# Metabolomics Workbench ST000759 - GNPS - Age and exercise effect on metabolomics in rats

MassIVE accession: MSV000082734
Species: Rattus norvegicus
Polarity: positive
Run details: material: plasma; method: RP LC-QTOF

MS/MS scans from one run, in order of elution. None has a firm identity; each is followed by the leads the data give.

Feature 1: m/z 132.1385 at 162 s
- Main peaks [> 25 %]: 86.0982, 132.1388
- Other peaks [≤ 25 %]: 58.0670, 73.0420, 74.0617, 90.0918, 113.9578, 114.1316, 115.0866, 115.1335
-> Tentative composition C7H18NO+. This spectrum alone may not be enough to confirm it.

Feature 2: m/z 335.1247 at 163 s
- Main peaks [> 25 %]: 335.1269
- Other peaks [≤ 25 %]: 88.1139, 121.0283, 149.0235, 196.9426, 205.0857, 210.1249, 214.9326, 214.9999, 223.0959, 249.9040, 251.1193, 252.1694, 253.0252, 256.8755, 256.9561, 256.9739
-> Likely Benzyl butyl phthalate, CCCCOC(=O)c1ccccc1C(=O)OCc1ccccc1 or a close isomer (C19H20O4, [M+Na]+). Another ion of the same compound would help confirm this.
Peak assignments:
121.0283 = C7H5O2+
149.0235 = C8H5O3+
205.0857 = C12H13O3+
223.0959 = C12H15O4+
335.1269 = C19H20NaO4+ (precursor)

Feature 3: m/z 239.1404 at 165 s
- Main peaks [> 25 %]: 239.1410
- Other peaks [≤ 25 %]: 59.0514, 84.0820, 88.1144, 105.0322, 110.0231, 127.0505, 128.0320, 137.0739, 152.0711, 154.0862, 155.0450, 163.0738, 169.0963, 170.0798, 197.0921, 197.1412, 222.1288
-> Losses from the precursor: C3H6 to 197.0921. Low-mass fragments fit 84.0820 C5H10N+. Often a marker: 84.0820 (lysine or pipecolate immonium); isomers are possible. No confident formula. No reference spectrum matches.

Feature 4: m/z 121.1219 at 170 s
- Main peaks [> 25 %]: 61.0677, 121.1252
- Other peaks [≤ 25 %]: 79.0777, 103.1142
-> Tentative composition C6H17O2+. Some main peaks are unassigned, so the spectrum may be mixed.

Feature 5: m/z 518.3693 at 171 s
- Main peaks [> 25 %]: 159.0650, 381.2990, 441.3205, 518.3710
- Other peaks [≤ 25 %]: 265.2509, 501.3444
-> [M+NH4]+ of C27H48O8; a weak lead is 2,3-diacetyloxypropyl 12-acetyloxyoctadecanoate, CCCCCCC(CCCCCCCCCCC(=O)OCC(COC(C)=O)OC(C)=O)OC(C)=O or something close to it.
Peak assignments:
159.0650 = C7H11O4+
265.2509 = C18H33O+
381.2990 = C23H41O4+
441.3205 = C25H45O6+
501.3444 = C27H49O8+
518.3710 = C27H52NO8+ (precursor)
Chance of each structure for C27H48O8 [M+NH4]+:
0.39 2,3-diacetyloxypropyl 12-acetyloxyoctadecanoate, CCCCCCC(CCCCCCCCCCC(=O)OCC(COC(C)=O)OC(C)=O)OC(C)=O
0.07 1,3-diacetyloxypropan-2-yl 12-acetyloxyoctadecanoate, CCCCCCC(CCCCCCCCCCC(=O)OC(COC(C)=O)COC(C)=O)OC(C)=O
0.04 2,3-diacetyloxypropyl 10-acetyloxyoctadecanoate, CCCCCCCCC(CCCCCCCCC(=O)OCC(COC(C)=O)OC(C)=O)OC(C)=O
0.50 other

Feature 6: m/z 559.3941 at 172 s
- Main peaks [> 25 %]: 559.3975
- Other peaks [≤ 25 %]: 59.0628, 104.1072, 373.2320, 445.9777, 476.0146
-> Tentative composition C29H55N2O8+. Another ion of the same compound would help confirm this.

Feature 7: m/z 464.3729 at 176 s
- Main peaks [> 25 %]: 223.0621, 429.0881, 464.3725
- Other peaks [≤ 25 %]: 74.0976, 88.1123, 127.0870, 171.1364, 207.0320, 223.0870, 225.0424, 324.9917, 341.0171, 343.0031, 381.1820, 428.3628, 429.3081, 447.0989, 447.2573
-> Likely siloxane background ion.

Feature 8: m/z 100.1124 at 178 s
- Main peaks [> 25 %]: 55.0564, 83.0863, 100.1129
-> Ion formula C6H14N+; adduct and structure open.

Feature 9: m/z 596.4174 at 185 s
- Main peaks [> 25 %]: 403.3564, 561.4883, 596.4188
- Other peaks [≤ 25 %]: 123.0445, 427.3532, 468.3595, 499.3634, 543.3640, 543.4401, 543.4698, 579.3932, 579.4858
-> Tentative formulas, best first: C33H58NO8+ (score 0.61, explains 57%). The first would be C33H54O8 as [M+NH4]+. Assuming C33H58NO8+: assigned ions: 579.3932 C33H55O8+, 543.3640 C33H51O6+, 499.3634 C28H51O7+, 427.3532 C29H47O2+, 403.3564 C27H47O2+, 123.0445 C7H7O2+. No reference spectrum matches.

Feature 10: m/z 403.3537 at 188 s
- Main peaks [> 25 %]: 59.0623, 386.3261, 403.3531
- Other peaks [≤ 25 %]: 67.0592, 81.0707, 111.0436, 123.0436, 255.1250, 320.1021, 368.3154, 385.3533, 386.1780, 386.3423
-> Losses from the precursor: NH3 to 386.3261, H2O + NH3 to 368.3154. No confident formula. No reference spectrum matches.

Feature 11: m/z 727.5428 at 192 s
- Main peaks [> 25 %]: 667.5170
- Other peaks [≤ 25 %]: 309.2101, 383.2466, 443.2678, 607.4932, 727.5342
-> Losses from the precursor: C2H4O2 to 667.5170. Tentative formulas, best first: C38H81O8P2+ (score 0.13, explains 96%). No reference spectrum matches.

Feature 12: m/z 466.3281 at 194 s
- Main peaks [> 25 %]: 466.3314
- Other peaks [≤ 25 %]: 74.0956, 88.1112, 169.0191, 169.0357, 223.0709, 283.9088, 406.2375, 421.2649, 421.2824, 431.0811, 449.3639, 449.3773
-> Low-mass fragments fit 88.1112 C5H14N+, 74.0956 C4H12N+. No confident formula. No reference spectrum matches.

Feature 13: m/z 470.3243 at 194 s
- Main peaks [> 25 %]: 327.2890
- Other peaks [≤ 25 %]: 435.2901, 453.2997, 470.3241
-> Ion C22H49NO7P+, likely [M+NH4]+ of C22H45O7P; structure open. Class: Glycerophospholipids.
Peak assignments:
327.2890 = C20H39O3+
435.2901 = C22H44O6P+
453.2997 = C22H46O7P+
470.3241 = C22H49NO7P+ (precursor)
Chance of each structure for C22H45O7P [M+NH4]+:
0.14 CCCCCCCCCCCCCCCCC(=O)OCC(O)COP(=O)(OC)OC (in silico)
0.05 CCCCCCCCCCCCCCCCC(=O)OCC(O)COP(=O)(O)OCC (in silico)
0.81 other

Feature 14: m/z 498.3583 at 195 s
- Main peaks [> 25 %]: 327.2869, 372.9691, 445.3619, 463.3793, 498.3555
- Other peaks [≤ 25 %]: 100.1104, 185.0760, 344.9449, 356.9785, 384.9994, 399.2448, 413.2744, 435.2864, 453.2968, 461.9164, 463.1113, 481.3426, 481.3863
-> Losses from the precursor: C2H7N to 453.2968. No confident formula. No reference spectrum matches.

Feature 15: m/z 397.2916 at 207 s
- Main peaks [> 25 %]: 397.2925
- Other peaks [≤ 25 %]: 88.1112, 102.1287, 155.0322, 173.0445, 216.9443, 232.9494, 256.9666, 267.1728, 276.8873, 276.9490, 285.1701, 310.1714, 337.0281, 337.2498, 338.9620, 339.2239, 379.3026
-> Low-mass fragments fit 102.1287 C6H16N+, 88.1112 C5H14N+. No confident formula. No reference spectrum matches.
